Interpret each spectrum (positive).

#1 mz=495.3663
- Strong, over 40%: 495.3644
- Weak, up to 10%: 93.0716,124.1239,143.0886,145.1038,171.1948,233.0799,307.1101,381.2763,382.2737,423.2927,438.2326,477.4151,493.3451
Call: Composition C27H52NaO6+; not identified further. Another ion of the same compound would help confirm this. Observed at 7.8 min.

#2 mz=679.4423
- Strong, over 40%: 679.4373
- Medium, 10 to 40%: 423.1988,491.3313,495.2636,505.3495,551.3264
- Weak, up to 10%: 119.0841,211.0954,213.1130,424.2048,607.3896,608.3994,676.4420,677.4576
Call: Best ion formula, uncertain: C36H64NaO10+. Another ion of the same compound would help confirm this. Observed at 8.0 min.

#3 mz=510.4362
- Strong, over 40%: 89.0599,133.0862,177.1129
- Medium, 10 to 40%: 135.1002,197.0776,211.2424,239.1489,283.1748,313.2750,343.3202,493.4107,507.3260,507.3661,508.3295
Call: Best ion formula, uncertain: C27H60NO7+. Observed at 7.6 min.
Peak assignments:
  m/z 493.4107 C27H57O7+
  m/z 283.1748 C12H27O7+
  m/z 239.1489 C10H23O6+
  m/z 211.2424 C15H31+

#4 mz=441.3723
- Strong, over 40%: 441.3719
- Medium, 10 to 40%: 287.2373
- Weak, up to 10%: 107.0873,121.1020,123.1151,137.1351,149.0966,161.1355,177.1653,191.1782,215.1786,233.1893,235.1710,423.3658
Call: Composition C30H49O2+; not identified further. This scan alone may not settle the call. Observed at 8.0 min.

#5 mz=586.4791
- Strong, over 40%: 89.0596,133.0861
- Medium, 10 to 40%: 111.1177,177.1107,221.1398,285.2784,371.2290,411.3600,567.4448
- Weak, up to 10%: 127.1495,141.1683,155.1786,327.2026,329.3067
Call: Fragments with one fitting formula: 155.1786 C11H23+, 111.1177 C8H15+, 89.0596 C4H9O2+. Possible markers: 89.0596 (polyethylene glycol unit). Observed at 7.2 min.

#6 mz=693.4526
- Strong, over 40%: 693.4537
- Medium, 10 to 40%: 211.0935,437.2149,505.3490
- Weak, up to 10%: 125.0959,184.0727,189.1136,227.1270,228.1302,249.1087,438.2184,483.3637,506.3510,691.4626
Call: Best ion formula, uncertain: C37H66NaO10+. Observed at 8.1 min.
Peak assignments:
  m/z 693.4537 C37H66NaO10+ (precursor)
  m/z 505.3490 C28H50NaO6+
  m/z 483.3637 C26H52NaO6+
  m/z 437.2149 C21H34NaO8+
  m/z 249.1087 C12H18NaO4+
  m/z 227.1270 C12H19O4+
  m/z 211.0935 C9H16NaO4+
  m/z 184.0727 C9H12O4+•
  m/z 125.0959 C8H13O+

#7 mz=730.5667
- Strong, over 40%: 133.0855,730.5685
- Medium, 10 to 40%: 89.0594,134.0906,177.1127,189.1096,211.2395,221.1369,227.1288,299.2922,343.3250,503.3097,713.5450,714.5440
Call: C37H80NO12+; most likely C37H76O12 as [M+NH4]+. No structure assigned. Class: Organooxygen compounds. Observed at 7.4 min.
Structure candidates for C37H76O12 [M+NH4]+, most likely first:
  CCCCCCCCCCCCCCCOCCOCCOCCOCCOCCOCCOCCOCCOCCOCCOCCO 0.21
  none of these 0.79
Peak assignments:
  m/z 730.5685 C37H80NO12+ (precursor)
  m/z 713.5450 C37H77O12+
  m/z 503.3097 C22H47O12+
  m/z 343.3250 C24H41N+•
  m/z 227.1288 C12H19O4+
  m/z 177.1127 C8H17O4+
  m/z 133.0855 C6H13O3+
  m/z 89.0594 C4H9O2+

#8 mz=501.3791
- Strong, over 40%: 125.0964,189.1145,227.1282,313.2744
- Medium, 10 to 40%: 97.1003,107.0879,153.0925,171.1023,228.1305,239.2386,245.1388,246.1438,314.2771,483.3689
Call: Best ion formula, uncertain: C28H53O7+. Observed at 7.7 min.
Peak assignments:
  m/z 483.3689 C28H51O6+
  m/z 313.2744 C19H37O3+
  m/z 245.1388 C12H21O5+
  m/z 239.2386 C16H31O+
  m/z 227.1282 C12H19O4+
  m/z 171.1023 C9H15O3+
  m/z 125.0964 C8H13O+
  m/z 97.1003 C7H13+

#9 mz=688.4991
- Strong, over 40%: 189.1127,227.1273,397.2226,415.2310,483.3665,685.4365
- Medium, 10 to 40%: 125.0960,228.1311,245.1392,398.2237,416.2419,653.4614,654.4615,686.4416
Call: Best ion formula, uncertain: C37H70NO10+. Observed at 8.2 min.
Peak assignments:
  m/z 654.4615 C36H64NO9+
  m/z 653.4614 C37H65O9+
  m/z 483.3665 C28H51O6+
  m/z 416.2419 C21H36O8+•
  m/z 415.2310 C21H35O8+
  m/z 245.1392 C12H21O5+
  m/z 227.1273 C12H19O4+
  m/z 189.1127 C9H17O4+
  m/z 125.0960 C8H13O+

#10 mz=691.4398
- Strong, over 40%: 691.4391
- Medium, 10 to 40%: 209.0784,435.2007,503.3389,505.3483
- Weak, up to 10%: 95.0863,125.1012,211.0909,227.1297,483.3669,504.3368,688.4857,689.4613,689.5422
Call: Best ion formula, uncertain: C37H64NaO10+. Observed at 8.1 min.
Peak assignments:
  m/z 691.4391 C37H64NaO10+ (precursor)
  m/z 505.3483 C28H50NaO6+
  m/z 503.3389 C30H47O6+
  m/z 435.2007 C21H32NaO8+
  m/z 209.0784 C9H14NaO4+
  m/z 95.0863 C7H11+

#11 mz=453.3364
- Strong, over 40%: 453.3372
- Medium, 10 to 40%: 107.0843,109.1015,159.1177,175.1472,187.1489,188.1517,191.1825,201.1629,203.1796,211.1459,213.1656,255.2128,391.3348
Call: Composition C30H45O3+; not identified further. This scan alone may not settle the call. Observed at 7.9 min.

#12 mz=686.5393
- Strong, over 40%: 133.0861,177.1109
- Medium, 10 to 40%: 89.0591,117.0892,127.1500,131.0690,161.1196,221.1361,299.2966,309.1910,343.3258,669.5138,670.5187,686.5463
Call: Best ion formula, uncertain: C35H76NO11+. This scan alone may not settle the call. Observed at 7.5 min.
Structure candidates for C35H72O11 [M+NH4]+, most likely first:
  CCCCCCCCCCCCCCCOCCOCCOCCOCCOCCOCCOCCOCCOCCOCCO 0.12
  none of these 0.88
Peak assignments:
  m/z 686.5463 C35H76NO11+ (precursor)
  m/z 669.5138 C35H73O11+
  m/z 309.1910 C14H29O7+
  m/z 161.1196 C11H15N+•
  m/z 133.0861 C6H13O3+
  m/z 89.0591 C4H9O2+

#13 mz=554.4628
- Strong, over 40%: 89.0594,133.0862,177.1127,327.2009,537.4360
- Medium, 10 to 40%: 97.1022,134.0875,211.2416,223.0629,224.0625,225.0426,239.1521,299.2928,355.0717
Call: Mass differences fit NH3 to 537.4360. Fragments with one fitting formula: 97.1022 C7H13+, 89.0594 C4H9O2+. Possible markers: 89.0594 (polyethylene glycol unit). Observed at 7.5 min.

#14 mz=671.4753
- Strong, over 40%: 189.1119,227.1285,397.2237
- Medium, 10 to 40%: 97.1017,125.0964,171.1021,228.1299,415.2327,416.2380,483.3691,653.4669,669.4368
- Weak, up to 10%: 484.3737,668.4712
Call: Best ion formula, uncertain: C37H67O10+. Observed at 8.2 min.
Peak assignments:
  m/z 653.4669 C37H65O9+
  m/z 483.3691 C28H51O6+
  m/z 415.2327 C21H35O8+
  m/z 397.2237 C21H33O7+
  m/z 227.1285 C12H19O4+
  m/z 189.1119 C9H17O4+
  m/z 171.1021 C9H15O3+
  m/z 125.0964 C8H13O+
  m/z 97.1017 C7H13+

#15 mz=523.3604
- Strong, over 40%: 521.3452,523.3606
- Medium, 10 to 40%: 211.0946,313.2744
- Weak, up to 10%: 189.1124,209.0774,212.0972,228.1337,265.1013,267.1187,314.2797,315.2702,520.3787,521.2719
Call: Composition C28H52NaO7+; not identified further. Observed at 7.7 min.

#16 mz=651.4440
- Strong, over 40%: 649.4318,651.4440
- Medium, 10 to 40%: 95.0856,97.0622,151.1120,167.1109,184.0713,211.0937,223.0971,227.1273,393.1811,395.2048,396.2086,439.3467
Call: Fragments with one fitting formula: 95.0856 C7H11+. Observed at 8.1 min.

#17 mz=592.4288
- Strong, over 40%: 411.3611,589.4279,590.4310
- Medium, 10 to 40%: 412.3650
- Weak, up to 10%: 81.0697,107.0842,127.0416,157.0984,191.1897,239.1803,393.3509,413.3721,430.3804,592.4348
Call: Best ion formula, uncertain: C35H59O7+. The selected precursor is its M+1 isotope peak. Observed at 7.2 min.

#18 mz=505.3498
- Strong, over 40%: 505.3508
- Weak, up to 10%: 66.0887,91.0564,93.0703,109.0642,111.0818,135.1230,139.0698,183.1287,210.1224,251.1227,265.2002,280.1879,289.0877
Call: Best ion formula, uncertain: C28H50NaO6+. This scan alone may not settle the call. Observed at 8.0 min.

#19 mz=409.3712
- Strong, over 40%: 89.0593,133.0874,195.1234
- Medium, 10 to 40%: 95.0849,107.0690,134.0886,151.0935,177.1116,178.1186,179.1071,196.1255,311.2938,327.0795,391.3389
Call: Fragments with one fitting formula: 95.0849 C7H11+, 89.0593 C4H9O2+. Possible markers: 89.0593 (polyethylene glycol unit). Observed at 7.3 min.

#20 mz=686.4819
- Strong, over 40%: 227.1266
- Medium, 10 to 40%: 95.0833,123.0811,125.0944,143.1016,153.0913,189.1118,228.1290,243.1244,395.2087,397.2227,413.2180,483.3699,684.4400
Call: [M+NH4]+ of C37H64O10; a weak lead is MONENSIN SODIUM (monensin A is shown), CCC1(O)OC(C2CC(C)C(C3(CC)CCC(C4(C)CCC5(CC(O)C(C)C(C(C)C(OC)C(C)C(=O)O)O5)O4)O3)O2)C(C)CC1C or something close to it. Observed at 8.1 min.
Structure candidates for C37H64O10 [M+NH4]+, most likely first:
  MONENSIN SODIUM (monensin A is shown), CCC1(O)OC(C2CC(C)C(C3(CC)CCC(C4(C)CCC5(CC(O)C(C)C(C(C)C(OC)C(C)C(=O)O)O5)O4)O3)O2)C(C)CC1C 0.22
  CCC1(C2OC(C3OC(O)(CO)C(C)CC3C)CC2C)CCC(C2(C)CCC3(CC(C)C(C)C(C(C)C(OC)C(C)C(=O)O)O3)O2)O1 0.06
  CCC1(C2OC(C3OC(O)(CO)C(C)CC3C)CC2C)CCC(C2(C)CCC3(CC(O)C(C)C(C(C)C(OC)C(C)C(C)=O)O3)O2)O1 0.03
  CCC1(C2OC(C3OC(O)(CO)C(C)CC3C)CC2C)CCC(C2(C)CCC3(CC(O)C(C)C(C(C)C(OC)C(C)C(=O)O)C3)O2)O1 0.03
  CCC1(C2OC(C3OC(C)(CO)C(C)CC3C)CC2C)CCC(C2(C)CCC3(CC(O)C(C)C(C(C)C(OC)C(C)C(=O)O)O3)O2)O1 0.03
  none of these 0.63
Peak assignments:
  m/z 483.3699 C28H51O6+
  m/z 413.2180 C21H33O8+
  m/z 397.2227 C21H33O7+
  m/z 243.1244 C12H19O5+
  m/z 227.1266 C12H19O4+
  m/z 189.1118 C9H17O4+
  m/z 153.0913 C9H13O2+
  m/z 123.0811 C8H11O+

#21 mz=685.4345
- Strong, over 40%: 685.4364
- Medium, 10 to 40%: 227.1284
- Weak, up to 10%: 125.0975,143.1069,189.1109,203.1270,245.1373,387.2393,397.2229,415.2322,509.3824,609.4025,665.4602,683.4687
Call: Composition C42H63NaO4P+; not identified further. Another ion of the same compound would help confirm this. Observed at 8.2 min.

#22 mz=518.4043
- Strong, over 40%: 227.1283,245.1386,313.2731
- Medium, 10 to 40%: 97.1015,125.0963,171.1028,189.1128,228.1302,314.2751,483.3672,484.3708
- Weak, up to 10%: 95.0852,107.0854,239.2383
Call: Best ion formula, uncertain: C28H56NO7+. Observed at 7.7 min.
Peak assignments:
  m/z 483.3672 C28H51O6+
  m/z 313.2731 C19H37O3+
  m/z 245.1386 C12H21O5+
  m/z 239.2383 C16H31O+
  m/z 227.1283 C12H19O4+
  m/z 189.1128 C9H17O4+
  m/z 125.0963 C8H13O+
  m/z 107.0854 C8H11+
  m/z 97.1015 C7H13+
  m/z 95.0852 C7H11+

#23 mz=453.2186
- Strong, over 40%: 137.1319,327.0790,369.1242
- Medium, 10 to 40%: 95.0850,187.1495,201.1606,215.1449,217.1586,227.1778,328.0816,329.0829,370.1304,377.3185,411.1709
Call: Likely Tris(4-isopropylphenyl) phosphate, CC(C)c1ccc(OP(=O)(Oc2ccc(C(C)C)cc2)Oc2ccc(C(C)C)cc2)cc1 or a close isomer (C27H33O4P, [M+H]+). This scan alone may not settle the call. Observed at 7.8 min.
Structure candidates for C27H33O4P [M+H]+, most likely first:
  Tris(4-isopropylphenyl) phosphate, CC(C)c1ccc(OP(=O)(Oc2ccc(C(C)C)cc2)Oc2ccc(C(C)C)cc2)cc1 0.38
  Tris(2-isopropylphenyl) phosphate, CC(C)c1ccccc1OP(=O)(Oc1ccccc1C(C)C)Oc1ccccc1C(C)C 0.07
  CC(C)c1ccc(OP(=O)(Oc2ccccc2)Oc2cc(C(C)C)cc(C(C)C)c2)cc1 0.04
  tris(3-propan-2-ylphenyl) phosphate, CC(C)c1cccc(OP(=O)(Oc2cccc(C(C)C)c2)Oc2cccc(C(C)C)c2)c1 0.03
  none of these 0.48
Peak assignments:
  m/z 411.1709 C24H28O4P+
  m/z 369.1242 C21H22O4P+
  m/z 327.0790 C18H16O4P+
  m/z 217.1586 C15H21O+
  m/z 137.1319 C10H17+
  m/z 95.0850 C7H11+

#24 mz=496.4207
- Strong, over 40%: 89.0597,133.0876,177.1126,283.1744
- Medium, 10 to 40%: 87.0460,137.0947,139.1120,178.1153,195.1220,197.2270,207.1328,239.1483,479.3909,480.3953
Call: C26H58NO7+; most likely C26H54O7 as [M+NH4]+. No structure assigned. This scan alone may not settle the call. Observed at 7.2 min.
Structure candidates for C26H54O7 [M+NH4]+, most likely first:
  3,6,9,12,15,18-Hexaoxadotriacontan-1-ol, CCCCCCCCCCCCCCOCCOCCOCCOCCOCCOCCO 0.28
  CCCCCCCCCCCCC(C)OCCOCCOCCOCCOCCOCCO (in silico) 0.05
  none of these 0.67
Peak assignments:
  m/z 283.1744 C12H27O7+
  m/z 239.1483 C10H23O6+
  m/z 197.2270 C14H29+
  m/z 195.1220 C8H19O5+
  m/z 139.1120 C9H15O+

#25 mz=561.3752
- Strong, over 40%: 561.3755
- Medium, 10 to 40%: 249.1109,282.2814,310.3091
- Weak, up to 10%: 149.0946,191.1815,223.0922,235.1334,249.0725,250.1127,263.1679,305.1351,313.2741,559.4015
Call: Best ion formula, uncertain: C31H54NaO7+. This scan alone may not settle the call. Observed at 8.0 min.

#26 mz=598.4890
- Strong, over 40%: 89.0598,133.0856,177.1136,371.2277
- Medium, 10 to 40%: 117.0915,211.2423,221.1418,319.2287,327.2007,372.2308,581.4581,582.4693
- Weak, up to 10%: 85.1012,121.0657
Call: [M+NH4]+ of C31H64O9; a weak lead is CCCCCCCCCCCCCCCOCCOCCOCCOCCOCCOCCOCCOCCO or something close to it. Class: Organooxygen compounds. Observed at 7.5 min.
Structure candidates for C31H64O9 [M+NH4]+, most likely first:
  CCCCCCCCCCCCCCCOCCOCCOCCOCCOCCOCCOCCOCCO 0.41
  none of these 0.59
Peak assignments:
  m/z 371.2277 C16H35O9+
  m/z 327.2007 C14H31O8+
  m/z 319.2287 C20H31O3+
  m/z 221.1418 C13H19NO2+•
  m/z 211.2423 C15H31+
  m/z 121.0657 C8H9O+
  m/z 117.0915 C6H13O2+
  m/z 85.1012 C6H13+

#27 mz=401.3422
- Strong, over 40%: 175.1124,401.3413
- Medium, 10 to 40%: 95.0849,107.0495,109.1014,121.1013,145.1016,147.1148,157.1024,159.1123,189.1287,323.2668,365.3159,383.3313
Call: Composition C27H45O2+; not identified further. Observed at 8.1 min.

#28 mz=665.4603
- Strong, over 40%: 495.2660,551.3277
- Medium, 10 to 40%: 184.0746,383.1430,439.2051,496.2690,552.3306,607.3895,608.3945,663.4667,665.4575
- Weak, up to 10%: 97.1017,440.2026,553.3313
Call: Composition C36H66NaO9+; not identified further. This scan alone may not settle the call. Much of the strong signal is not assigned to this ion. Observed at 8.2 min.

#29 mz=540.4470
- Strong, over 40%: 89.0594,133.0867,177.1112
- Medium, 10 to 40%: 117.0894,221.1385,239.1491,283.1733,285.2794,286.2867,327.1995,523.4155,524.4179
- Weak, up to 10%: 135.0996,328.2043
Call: C28H62NO8+; most likely C28H58O8 as [M+NH4]+. No structure assigned. Class: Organooxygen compounds. Observed at 7.2 min.
Structure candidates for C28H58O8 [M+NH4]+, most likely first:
  CCCCCCCCCCCCCCOCCOCCOCCOCCOCCOCCOCCO 0.43
  none of these 0.57
Peak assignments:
  m/z 524.4179 C27H58NO8+
  m/z 327.1995 C14H31O8+
  m/z 285.2794 C18H37O2+
  m/z 239.1491 C10H23O6+

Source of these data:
Species: Homo sapiens
Acquired on: maXis
Clinical group: transplant recipients, chronic illness
Material: hand skin swab
Time: lab visit
Extract: methanol 100%
Treatment: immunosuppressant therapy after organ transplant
Side: Right
Method: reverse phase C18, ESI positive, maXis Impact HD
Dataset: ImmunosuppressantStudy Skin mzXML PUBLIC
